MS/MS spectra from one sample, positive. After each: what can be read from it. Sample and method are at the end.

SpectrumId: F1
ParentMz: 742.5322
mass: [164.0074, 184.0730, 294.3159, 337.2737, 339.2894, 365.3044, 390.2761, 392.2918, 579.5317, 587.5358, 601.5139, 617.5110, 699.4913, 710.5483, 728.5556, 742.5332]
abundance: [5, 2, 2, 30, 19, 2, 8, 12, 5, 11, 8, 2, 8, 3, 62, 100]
Ion formula probably C39H78NNaO8P+. Likely class: Glycerophospholipids. A better scan would help confirm this. Confidence 0.73. It comes off at 7.3 min.
Peak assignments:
- m/z 742.5332 C39H78NNaO8P+ (precursor)
- m/z 699.4913 C37H73NaO8P+ (C2H5N lost)
- m/z 601.5139 C37H70NaO4+
- m/z 587.5358 C37H72NaO3+
- m/z 579.5317 C35H72NaO4+

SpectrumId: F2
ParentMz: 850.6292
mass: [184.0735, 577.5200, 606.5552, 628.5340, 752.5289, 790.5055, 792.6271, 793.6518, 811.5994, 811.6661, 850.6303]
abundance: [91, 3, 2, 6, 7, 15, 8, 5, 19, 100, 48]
Ion formula probably C49H89NO8P+. It comes off at 7.3 min.

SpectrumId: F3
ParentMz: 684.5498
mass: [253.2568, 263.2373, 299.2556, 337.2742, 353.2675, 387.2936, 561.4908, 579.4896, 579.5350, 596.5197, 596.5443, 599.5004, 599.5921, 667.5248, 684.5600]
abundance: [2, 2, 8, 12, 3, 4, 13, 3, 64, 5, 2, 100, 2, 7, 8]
Ion formula probably C43H74NO5+. It comes off at 7.3 min.
Peak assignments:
- m/z 684.5600 C43H74NO5+ (precursor)
- m/z 599.5004 C39H67O4+ (C4H7NO lost)
- m/z 579.5350 C37H71O4+
- m/z 337.2742 C21H37O3+

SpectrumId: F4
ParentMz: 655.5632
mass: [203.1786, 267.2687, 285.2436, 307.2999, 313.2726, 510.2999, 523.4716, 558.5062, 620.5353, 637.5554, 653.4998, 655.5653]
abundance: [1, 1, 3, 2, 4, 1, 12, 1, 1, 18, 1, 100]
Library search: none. Formula candidates: C43H75O4+ (score 0.89, explains 79%); C41H76NaO4+ (score 0.11, explains 79%). Top candidate: [M+H]+ of C43H74O4. If C43H75O4+: assigned ions: 637.5554 C43H73O3+, 523.4716 C33H63O4+, 313.2726 C19H37O3+, 307.2999 C21H39O+, 285.2436 C17H33O3+, 203.1786 C15H23+. Precursor loses H2O to 637.5554. It comes off at 7.4 min.

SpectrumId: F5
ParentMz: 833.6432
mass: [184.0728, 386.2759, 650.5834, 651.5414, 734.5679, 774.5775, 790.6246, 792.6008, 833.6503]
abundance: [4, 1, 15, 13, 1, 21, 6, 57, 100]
Ion formula probably C47H91N2NaO6P+. A better scan would help confirm this. It comes off at 7.4 min.

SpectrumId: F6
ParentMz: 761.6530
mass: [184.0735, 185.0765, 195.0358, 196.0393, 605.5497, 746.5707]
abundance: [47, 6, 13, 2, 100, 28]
Ion formula probably C43H90N2O6P+. It comes off at 7.4 min.

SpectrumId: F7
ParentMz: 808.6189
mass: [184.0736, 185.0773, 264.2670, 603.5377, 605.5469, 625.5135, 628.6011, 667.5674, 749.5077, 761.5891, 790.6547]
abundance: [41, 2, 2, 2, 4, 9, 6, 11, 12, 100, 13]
Ion formula probably C47H87NO7P+. Another ion of the same compound would help confirm this. Confidence 0.52. It comes off at 7.4 min.
Peak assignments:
- m/z 761.5891 C46H82O6P+ (CH5NO lost)
- m/z 628.6011 C42H78NO2+
- m/z 625.5135 C34H74O7P+
- m/z 184.0736 C5H15NO4P+

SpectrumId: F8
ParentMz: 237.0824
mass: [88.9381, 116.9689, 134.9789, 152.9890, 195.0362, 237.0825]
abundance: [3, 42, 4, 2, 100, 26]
Reads as calcium adduct ion (CaC8H21O3S+). Confidence 0.93. It comes off at 7.4 min.

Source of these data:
Organism: Rattus norvegicus
Preparation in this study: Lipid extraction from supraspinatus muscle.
Study design: Rats received bilateral rotator cuff tears of the supraspinatus muscle. Muscle lipidomes were profiled at 0, 10, 30 and 60 days after surgery to follow changes over time.
Material: supraspinatus muscle
Time: 60 days after surgery
Health: rotator cuff tear
Setting: right shoulder
Study: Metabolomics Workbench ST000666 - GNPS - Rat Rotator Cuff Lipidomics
Keywords: Metabolomics Workbench, ST000666, MS analysis
